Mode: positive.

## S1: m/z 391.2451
57.0703(122) [C4H9+] 71.0857(176) [C5H11+] 72.0891(19) 81.0700(34) 91.8882(18) 93.0699(13) 95.0854(28) 107.0855(15) 109.1014(15) 119.0857(19) 133.1015(14) 135.1170(16) 147.1168(23) 149.0234(1000) [C8H5O3+] 150.0267(101) 159.1167(20) 161.1325(20) 167.0338(117) [C8H7O4+] 199.1487(15) 213.1644(14) 255.2104(13) 261.1852(14) 273.2212(15) 331.2242(43) [C19H32NaO3+] 333.2417(20) 355.2629(70) 356.2664(32) 391.2452(284) [C21H36NaO5+ (precursor)]
Tentative composition C21H36NaO5+. This spectrum alone may not be enough to confirm it. It comes off at 254 s.

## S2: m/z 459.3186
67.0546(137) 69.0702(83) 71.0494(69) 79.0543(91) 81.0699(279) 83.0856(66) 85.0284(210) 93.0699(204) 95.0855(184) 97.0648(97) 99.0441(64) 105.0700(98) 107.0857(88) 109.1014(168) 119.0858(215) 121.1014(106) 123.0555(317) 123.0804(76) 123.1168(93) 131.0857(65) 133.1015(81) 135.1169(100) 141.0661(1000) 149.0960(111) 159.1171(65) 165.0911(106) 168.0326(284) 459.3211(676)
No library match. No confident formula. Small ions: 159.1171 C12H15+, 149.0960 C10H13O+, 141.0661 C6H9N2O2+, 135.1169 C10H15+, 133.1015 C10H13+, 131.0857 C10H11+, 123.1168 C9H15+, 123.0804 C8H11O+, 123.0555 C6H7N2O+, 121.1014 C9H13+, 119.0858 C9H11+, 109.1014 C8H13+, 107.0857 C8H11+, 105.0700 C8H9+, 99.0441 C5H7O2+, 97.0648 C6H9O+, 95.0855 C7H11+, 93.0699 C7H9+, 85.0284 C4H5O2+, 83.0856 C6H11+, 81.0699 C6H9+, 79.0543 C6H7+, 71.0494 C4H7O+, 69.0702 C5H9+, 67.0546 C5H7+. It comes off at 280 s.

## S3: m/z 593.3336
56.9858(15) 59.0498(16) 73.0287(23) 73.9056(16) 81.0701(18) 89.0597(33) 91.8889(40) 95.1328(15) 109.8965(15) 124.0758(114) [C7H10NO+] 126.0223(35) 148.8619(15) 151.0757(25) 152.9788(14) 159.0916(30) 160.2025(15) 180.1020(1000) [C10H14NO2+] 181.1054(108) 188.0705(92) [C11H10NO2+] 205.0974(28) 206.1180(43) [C12H16NO2+] 277.1914(27) 303.1702(410) [C17H23N2O3+] 304.1735(106) 319.2430(25) 343.1659(26) 428.3254(21) 573.3996(18)
Tentatively Urobilinogen, CCC1=C(C)C(Cc2[nH]c(Cc3[nH]c(CC4NC(=O)C(C)=C4CC)c(C)c3CCC(=O)O)c(CCC(=O)O)c2C)NC1=O (C33H44N4O6, [M+H]+). Likely class: Tetrapyrroles and derivatives. It comes off at 271 s.
Candidates for C33H44N4O6 [M+H]+, with the chance of each: Urobilinogen, CCC1=C(C)C(Cc2[nH]c(Cc3[nH]c(CC4NC(=O)C(C)=C4CC)c(C)c3CCC(=O)O)c(CCC(=O)O)c2C)NC1=O (61%); CCC1=C(C)C(Cc2[nH]c(Cc3[nH]c(CC4NC(=O)C(CC)=C4C)c(C)c3CCC(=O)O)c(CCC(=O)O)c2C)NC1=O (6%); something else (33%)

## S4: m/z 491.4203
59.0496(178) [C3H7O+] 67.0545(94) [C5H7+] 79.0542(85) [C6H7+] 81.0701(119) [C6H9+] 83.0492(141) [C5H7O+] 83.0855(85) [C6H11+] 84.0809(357) [C5H10N+] 86.0965(389) [C5H12N+] 93.0698(95) [C7H9+] 95.0855(182) [C7H11+] 105.0698(143) [C8H9+] 109.1014(117) [C8H13+] 128.1070(176) [C7H14NO+] 135.1170(132) [C10H15+] 151.0755(95) [C9H11O2+] 155.0817(89) [C7H11N2O2+] 156.1383(307) [C9H18NO+] 173.1647(87) [C9H21N2O+] 215.1755(273) [C11H23N2O2+] 288.9220(123) 304.0659(90) 391.3684(102) [C25H47N2O+] 414.4295(88) 415.3685(91) [C27H47N2O+] 433.3786(340) [C27H49N2O2+] 434.3841(113) 459.3167(116) 491.4207(1000) [C30H55N2O3+ (precursor)]
Tentative composition C30H55N2O3+. It comes off at 290 s.

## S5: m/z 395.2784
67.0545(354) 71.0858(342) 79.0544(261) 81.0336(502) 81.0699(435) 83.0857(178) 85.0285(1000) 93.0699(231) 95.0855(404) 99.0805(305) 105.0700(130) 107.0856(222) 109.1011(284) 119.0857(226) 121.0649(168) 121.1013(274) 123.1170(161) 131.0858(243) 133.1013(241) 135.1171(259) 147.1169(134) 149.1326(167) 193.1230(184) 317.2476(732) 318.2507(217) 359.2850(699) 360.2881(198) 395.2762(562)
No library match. No confident formula. Small ions: 149.1326 C11H17+, 147.1169 C11H15+, 135.1171 C10H15+, 133.1013 C10H13+, 131.0858 C10H11+, 123.1170 C9H15+, 121.1013 C9H13+, 121.0649 C8H9O+, 119.0857 C9H11+, 109.1011 C8H13+, 107.0856 C8H11+, 105.0700 C8H9+, 99.0805 C6H11O+, 95.0855 C7H11+, 93.0699 C7H9+, 85.0285 C4H5O2+, 83.0857 C6H11+, 81.0699 C6H9+, 81.0336 C5H5O+, 79.0544 C6H7+, 71.0858 C5H11+, 67.0545 C5H7+. It comes off at 296 s.

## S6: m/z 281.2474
55.0547(292) [C4H7+] 57.0703(274) [C4H9+] 67.0545(188) [C5H7+] 69.0702(576) [C5H9+] 71.0858(229) [C5H11+] 81.0700(447) [C6H9+] 83.0856(764) [C6H11+] 95.0855(602) [C7H11+] 97.1012(520) [C7H13+] 107.0855(186) [C8H11+] 109.1013(444) [C8H13+] 111.1170(376) [C8H15+] 119.0493(862) 119.0855(281) [C9H11+] 121.1012(331) [C9H13+] 123.0805(183) [C8H11O+] 123.1170(237) [C9H15+] 133.1016(324) [C10H13+] 135.1170(219) [C10H15+] 149.1327(275) [C11H17+] 161.1324(263) 163.1484(214) [C12H19+] 225.1023(1000) 238.1101(270) 239.1179(542) 245.2256(307) [C18H29+] 263.2371(226) [C18H31O+] 281.2474(238) [C18H33O2+ (precursor)]
Ion formula C18H33O2+; adduct and structure open. Likely class: Fatty Acyls. It comes off at 269 s.

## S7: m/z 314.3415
57.0704(15) [C4H9+] 67.0545(21) [C5H7+] 69.0701(22) [C5H9+] 71.0857(25) [C5H11+] 72.0810(18) [C4H10N+] 81.0336(18) 81.0700(30) [C6H9+] 83.0856(20) [C6H11+] 91.0544(13) 93.0699(18) 95.0855(40) [C7H11+] 97.1010(14) [C7H13+] 98.0600(21) 99.0804(16) [C6H11O+] 107.0491(14) 109.1011(26) [C8H13+] 123.1167(28) [C9H15+] 125.0960(13) 141.1275(19) [C9H17O+] 145.1012(18) 149.0596(14) 158.1903(33) [C10H24N+] 171.1168(15) 184.2061(20) [C12H26N+] 202.2168(15) [C12H28NO+] 278.2200(21) 296.2298(30) 314.3414(1000) [C20H44NO+ (precursor)]
Tentative composition C20H44NO+. This spectrum alone may not be enough to confirm it. It comes off at 252 s.

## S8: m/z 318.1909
55.0183(163) [C3H3O+] 55.0547(17) 60.0448(164) 67.0545(19) 69.0702(29) 71.0858(17) 81.0700(49) [C6H9+] 83.0857(25) 91.8893(14) 93.0699(21) 95.0855(50) [C7H11+] 97.0649(19) 97.1013(17) 99.0441(17) 101.0598(20) 107.0856(22) 109.1013(26) 113.0598(1000) [C6H9O2+] 114.0632(65) 121.1013(23) 123.1170(27) 131.0858(14) 133.1014(15) 135.1170(14) 163.1482(22) 245.2268(17) 282.2784(31) 300.2895(19)
Ion C15H28NO6+, likely [M+NH4]+ of C15H24O6; structure open. It comes off at 279 s.
Candidates for C15H24O6 [M+NH4]+, with the chance of each: 2-[2-(2-prop-2-enoyloxypropoxy)propoxy]propyl prop-2-enoate, C=CC(=O)OCC(C)OCC(C)OCC(C)OC(=O)C=C (23%); C=CC(=O)OCC(C)OCC(C)OC(C)COC(=O)C=C (17%); C=CC(=O)OC(C)COCC(C)OCC(C)OC(=O)C=C (10%); 3-[3-(3-prop-2-enoyloxypropoxy)propoxy]propyl prop-2-enoate, C=CC(=O)OCCCOCCCOCCCOC(=O)C=C (4%); something else (46%)

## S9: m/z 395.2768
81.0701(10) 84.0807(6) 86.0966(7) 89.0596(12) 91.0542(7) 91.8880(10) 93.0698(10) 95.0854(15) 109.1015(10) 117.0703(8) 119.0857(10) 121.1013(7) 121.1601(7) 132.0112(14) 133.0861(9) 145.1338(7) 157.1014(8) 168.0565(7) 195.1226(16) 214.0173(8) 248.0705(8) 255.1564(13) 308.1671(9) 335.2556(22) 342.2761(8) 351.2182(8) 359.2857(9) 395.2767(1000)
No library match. No confident formula. Precursor loses C2H4O2 to 335.2556. Small ions: 157.1014 C12H13+, 145.1338 C7H17N2O+, 133.0861 C6H13O3+, 121.1013 C9H13+, 119.0857 C9H11+, 117.0703 C9H9+, 109.1015 C8H13+, 95.0854 C7H11+, 93.0698 C7H9+, 91.0542 C7H7+, 89.0596 C4H9O2+, 86.0966 C5H12N+, 84.0807 C5H10N+, 81.0701 C6H9+. Commonly read as 133.0861 (polyethylene glycol unit), 91.0542 (benzyl or tropylium), 89.0596 (polyethylene glycol unit), though other structures fit. It comes off at 262 s.

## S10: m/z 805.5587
75.0985(17) 91.8895(21) 113.0290(17) 136.0755(22) 141.9211(18) 200.8864(18) 203.2445(20) 269.7505(20) 278.0715(19) 280.1611(20) 294.3292(17) 318.8220(18) 413.2661(396) [C24H38NaO4+] 414.2696(146) 415.2817(1000) [C24H40NaO4+] 416.2850(186) 463.6706(20) 582.1248(21) 623.7684(28) 652.5777(22) 703.6082(20)
Tentative composition C48H78NaO8+. Likely class: Steroids and steroid derivatives. It comes off at 278 s.
Candidates for C48H78O8 [M+Na]+, with the chance of each: CC(CCC(=O)OC1CCC2(C)C(C1)CC(O)C1C2CC(O)C2(C)C(C(C)CCC(=O)O)CCC12)C1CCC2C3CCC4CC(O)CCC4(C)C3CC(O)C12C (13%); CC(CCC(=O)OC1CCC2(C)C(C1)CC(O)C1C2CC(O)C2(C)C(C(C)CCC(=O)O)CCC12)C1CCC2C3C(O)CC4CC(O)CCC4(C)C3CCC12C (11%); something else (76%)

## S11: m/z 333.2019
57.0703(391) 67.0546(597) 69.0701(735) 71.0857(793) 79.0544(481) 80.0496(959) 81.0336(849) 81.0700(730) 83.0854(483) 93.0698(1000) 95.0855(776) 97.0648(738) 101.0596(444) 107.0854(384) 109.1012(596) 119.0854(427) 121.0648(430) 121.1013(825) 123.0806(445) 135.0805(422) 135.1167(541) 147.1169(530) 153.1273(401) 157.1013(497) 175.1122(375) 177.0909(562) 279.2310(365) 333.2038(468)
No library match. Formula candidates: C15H29N2O6+ (score 0.77, explains 100%). If right, neutral C15H28N2O6, [M+H]+. Under C15H29N2O6+: main product ions: 177.0909 C11H13O2+, 175.1122 C12H15O+, 157.1013 C12H13+, 153.1273 C10H17O+, 147.1169 C11H15+, 135.1167 C10H15+, 135.0805 C9H11O+, 123.0806 C8H11O+, 121.1013 C9H13+, 121.0648 C8H9O+, 119.0854 C9H11+, 109.1012 C8H13+, 107.0854 C8H11+, 101.0596 C5H9O2+, 97.0648 C6H9O+, 95.0855 C7H11+, 93.0698 C7H9+, 83.0854 C6H11+, 81.0700 C6H9+, 81.0336 C5H5O+, 80.0496 C5H6N+, 79.0544 C6H7+, 71.0857 C5H11+, 69.0701 C5H9+, 67.0546 C5H7+, 57.0703 C4H9+. It comes off at 254 s.

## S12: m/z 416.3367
69.0338(108) [C4H5O+] 71.0859(67) [C5H11+] 81.0337(98) [C5H5O+] 81.0701(138) [C6H9+] 83.0493(54) [C5H7O+] 84.0809(91) [C5H10N+] 86.0964(56) [C5H12N+] 93.0700(110) [C7H9+] 95.0856(145) [C7H11+] 97.0648(102) [C6H9O+] 105.0699(1000) [C8H9+] 107.0859(72) [C8H11+] 109.1015(120) [C8H13+] 111.0443(111) [C6H7O2+] 119.0495(115) [C8H7O+] 119.0858(79) [C9H11+] 121.0649(466) [C8H9O+] 121.1015(79) [C9H13+] 129.0549(162) [C6H9O3+] 130.0653(273) [C9H8N+] 133.1015(81) [C10H13+] 135.1171(52) [C10H15+] 145.1013(64) [C11H13+] 159.1170(61) [C12H15+] 168.0328(93) 195.1387(53) [C12H19O2+] 289.1549(175) 317.2477(84) [C21H33O2+]
Tentative composition C23H46NO5+. It comes off at 268 s.

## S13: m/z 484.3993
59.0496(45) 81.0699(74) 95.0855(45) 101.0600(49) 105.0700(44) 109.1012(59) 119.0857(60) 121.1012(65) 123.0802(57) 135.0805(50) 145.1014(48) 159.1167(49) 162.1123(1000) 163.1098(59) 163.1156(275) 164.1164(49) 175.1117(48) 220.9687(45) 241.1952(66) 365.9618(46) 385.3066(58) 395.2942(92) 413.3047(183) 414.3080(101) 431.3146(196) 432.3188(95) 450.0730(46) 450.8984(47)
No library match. Formula candidates: C28H54NO5+ (score 0.15, explains 53%). Small ions: 162.1123 C7H16NO3+, 135.0805 C9H11O+, 123.0802 C8H11O+, 121.1012 C9H13+, 119.0857 C9H11+, 109.1012 C8H13+, 81.0699 C6H9+. It comes off at 251 s.

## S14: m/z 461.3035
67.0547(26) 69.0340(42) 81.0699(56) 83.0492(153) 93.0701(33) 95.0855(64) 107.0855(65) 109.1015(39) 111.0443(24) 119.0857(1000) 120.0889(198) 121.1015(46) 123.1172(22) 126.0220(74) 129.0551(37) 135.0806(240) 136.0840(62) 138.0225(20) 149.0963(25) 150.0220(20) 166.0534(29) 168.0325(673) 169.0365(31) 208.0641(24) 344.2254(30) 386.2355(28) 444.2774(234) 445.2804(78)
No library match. Formula candidates: C23H45N2O5S+ (score 0.30, explains 96%). Precursor loses NH3 to 444.2774. Small ions: 135.0806 C9H11O+, 119.0857 C9H11+, 107.0855 C8H11+, 95.0855 C7H11+, 83.0492 C5H7O+, 81.0699 C6H9+. It comes off at 286 s.

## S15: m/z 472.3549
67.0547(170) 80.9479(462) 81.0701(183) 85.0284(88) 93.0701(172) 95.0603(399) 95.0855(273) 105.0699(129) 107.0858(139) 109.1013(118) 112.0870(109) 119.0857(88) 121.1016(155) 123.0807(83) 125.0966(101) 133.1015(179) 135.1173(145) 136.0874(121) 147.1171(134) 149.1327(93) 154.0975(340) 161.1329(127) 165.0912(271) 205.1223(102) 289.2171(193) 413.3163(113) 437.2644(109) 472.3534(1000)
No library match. No confident formula. Small ions: 161.1329 C12H17+, 154.0975 C7H12N3O+, 149.1327 C11H17+, 147.1171 C11H15+, 136.0874 C7H10N3+, 135.1173 C10H15+, 133.1015 C10H13+, 125.0966 C8H13O+, 123.0807 C8H11O+, 121.1016 C9H13+, 119.0857 C9H11+, 112.0870 C5H10N3+, 109.1013 C8H13+, 107.0858 C8H11+, 105.0699 C8H9+, 95.0855 C7H11+, 95.0603 C5H7N2+, 93.0701 C7H9+, 85.0284 C4H5O2+, 81.0701 C6H9+, 67.0547 C5H7+. It comes off at 274 s.

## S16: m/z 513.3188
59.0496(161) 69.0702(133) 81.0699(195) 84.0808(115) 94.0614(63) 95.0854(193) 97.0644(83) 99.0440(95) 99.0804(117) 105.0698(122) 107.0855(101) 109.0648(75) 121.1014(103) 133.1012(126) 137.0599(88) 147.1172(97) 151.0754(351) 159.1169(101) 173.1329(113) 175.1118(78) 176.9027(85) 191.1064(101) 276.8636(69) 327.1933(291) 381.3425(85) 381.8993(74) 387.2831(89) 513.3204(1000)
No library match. No confident formula. Small ions: 173.1329 C13H17+, 159.1169 C12H15+, 147.1172 C11H15+, 133.1012 C10H13+, 121.1014 C9H13+, 109.0648 C7H9O+, 107.0855 C8H11+, 105.0698 C8H9+, 99.0804 C6H11O+, 99.0440 C5H7O2+, 95.0854 C7H11+, 84.0808 C5H10N+, 81.0699 C6H9+, 69.0702 C5H9+, 59.0496 C3H7O+. Commonly read as 84.0808 (lysine or pipecolate immonium), though other structures fit. It comes off at 271 s.

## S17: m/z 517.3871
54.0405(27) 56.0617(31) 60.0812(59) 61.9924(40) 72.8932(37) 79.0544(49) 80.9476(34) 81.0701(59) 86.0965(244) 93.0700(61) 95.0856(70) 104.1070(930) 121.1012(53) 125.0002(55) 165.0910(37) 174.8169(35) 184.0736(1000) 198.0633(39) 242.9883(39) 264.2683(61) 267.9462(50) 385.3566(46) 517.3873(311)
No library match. No confident formula. Small ions: 121.1012 C9H13+, 104.1070 C5H14NO+, 95.0856 C7H11+, 93.0700 C7H9+, 86.0965 C5H12N+, 81.0701 C6H9+, 60.0812 C3H10N+. Commonly read as 104.1070 (choline), though other structures fit. It comes off at 291 s.

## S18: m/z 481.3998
69.0702(44) [C5H9+] 72.0447(30) 81.0700(46) [C6H9+] 83.0493(80) [C5H7O+] 84.0809(211) [C5H10N+] 86.0964(180) [C5H12N+] 95.0855(39) 121.1013(32) 123.0554(29) 126.0914(168) [C7H12NO+] 128.1072(288) [C7H14NO+] 129.1104(38) 145.1337(110) [C7H17N2O+] 171.1493(35) 187.1443(311) [C9H19N2O2+] 363.3367(142) [C23H43N2O+] 364.3402(29) 387.3362(38) 393.2789(29) 403.3677(70) [C26H47N2O+] 405.3476(303) [C25H45N2O2+] 406.3509(82) 411.2887(44) 429.2993(44) 445.3786(52) [C28H49N2O2+] 463.3893(1000) [C28H51N2O3+] 464.3923(369) 481.4000(383) [C28H53N2O4+ (precursor)]
Ion C28H53N2O4+, likely [M+H]+ of C28H52N2O4; structure open. It comes off at 259 s.

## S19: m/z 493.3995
59.0495(116) [C3H7O+] 67.0545(93) [C5H7+] 81.0700(196) [C6H9+] 83.0493(169) [C5H7O+] 84.0808(447) [C5H10N+] 85.0649(234) [C5H9O+] 86.0965(104) [C5H12N+] 93.0698(92) [C7H9+] 95.0855(124) [C7H11+] 100.0758(176) [C5H10NO+] 102.0914(1000) [C5H12NO+] 109.1013(87) [C8H13+] 121.1013(83) [C9H13+] 126.0914(185) [C7H12NO+] 128.1072(208) [C7H14NO+] 133.1012(108) [C10H13+] 140.1071(267) [C8H14NO+] 147.1171(95) [C11H15+] 157.1335(104) [C8H17N2O+] 158.1175(644) [C8H16NO2+] 181.1335(89) [C10H17N2O+] 187.1441(288) [C9H19N2O2+] 201.1602(106) [C10H21N2O2+] 363.3370(190) [C23H43N2O+] 405.3474(161) [C25H45N2O2+] 463.3890(107) [C28H51N2O3+] 477.4044(94) 493.3990(319) [C29H53N2O4+ (precursor)]
Tentative composition C29H53N2O4+. It comes off at 270 s.

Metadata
Sample origin: Homo sapiens
Acquired on: Q Exactive
Preparation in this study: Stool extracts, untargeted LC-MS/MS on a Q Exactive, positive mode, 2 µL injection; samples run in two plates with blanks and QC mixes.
Sample: method: positive mode, Q Exactive; material: stool; clinical group: schizophrenia
Project: Schizophrenia and aging study
Keywords: Metabolomics, Stool, LC/MS
MassIVE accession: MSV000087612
